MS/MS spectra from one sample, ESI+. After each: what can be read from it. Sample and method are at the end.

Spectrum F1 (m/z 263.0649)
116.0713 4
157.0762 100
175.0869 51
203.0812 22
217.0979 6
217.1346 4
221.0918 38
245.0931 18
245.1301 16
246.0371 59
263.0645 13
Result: Best ion formula, uncertain: C10H12N2NaO5+. Another ion of the same compound would help confirm this. Some main peaks are unassigned, so the spectrum may be mixed. tR 665 s.

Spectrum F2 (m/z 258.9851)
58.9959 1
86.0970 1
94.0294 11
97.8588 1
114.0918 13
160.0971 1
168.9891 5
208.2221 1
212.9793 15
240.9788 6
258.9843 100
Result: Losses from the precursor: CH2O2 to 212.9793. tR 670 s.

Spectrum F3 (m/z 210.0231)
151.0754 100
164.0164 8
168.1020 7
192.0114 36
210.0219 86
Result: Likely formula C9H7NO3S ([M+H]+, ion C9H8NO3S+). tR 703 s.

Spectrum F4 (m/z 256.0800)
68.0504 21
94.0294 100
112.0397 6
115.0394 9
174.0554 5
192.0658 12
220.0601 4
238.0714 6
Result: Small ions: 115.0394 C5H7O3+, 112.0397 C5H6NO2+, 94.0294 C5H4NO+, 68.0504 C4H6N+. Formula candidates: C9H15NNaO6+ (68% of fragment height). tR 653 s.

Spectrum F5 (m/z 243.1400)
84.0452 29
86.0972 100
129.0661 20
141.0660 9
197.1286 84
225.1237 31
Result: Unknown. tR 680 s.

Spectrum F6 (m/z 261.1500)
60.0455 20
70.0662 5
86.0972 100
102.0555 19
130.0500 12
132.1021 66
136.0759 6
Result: Small ions: 86.0972 C5H12N+, 60.0455 C2H6NO+. tR 661 s.

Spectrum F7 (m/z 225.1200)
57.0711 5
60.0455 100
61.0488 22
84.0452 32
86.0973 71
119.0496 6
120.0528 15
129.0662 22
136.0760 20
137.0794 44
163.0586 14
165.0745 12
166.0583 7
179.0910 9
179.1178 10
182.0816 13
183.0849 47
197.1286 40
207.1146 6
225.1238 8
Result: Small ions: 129.0662 C5H9N2O2+, 86.0973 C5H12N+, 84.0452 C4H6NO+, 60.0455 C2H6NO+. tR 662 s.

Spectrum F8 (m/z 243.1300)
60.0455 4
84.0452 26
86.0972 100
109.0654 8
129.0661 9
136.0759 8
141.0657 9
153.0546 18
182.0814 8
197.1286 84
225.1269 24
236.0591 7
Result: Small ions: 86.0972 C5H12N+, 84.0452 C4H6NO+. tR 696 s.

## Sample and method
Source: Streptomyces coelicolor
Acquired on: Diones UltiMate 3000
Preparation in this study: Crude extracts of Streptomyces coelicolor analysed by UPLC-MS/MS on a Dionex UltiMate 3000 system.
Dataset: Streptomyces data August 2019
MassIVE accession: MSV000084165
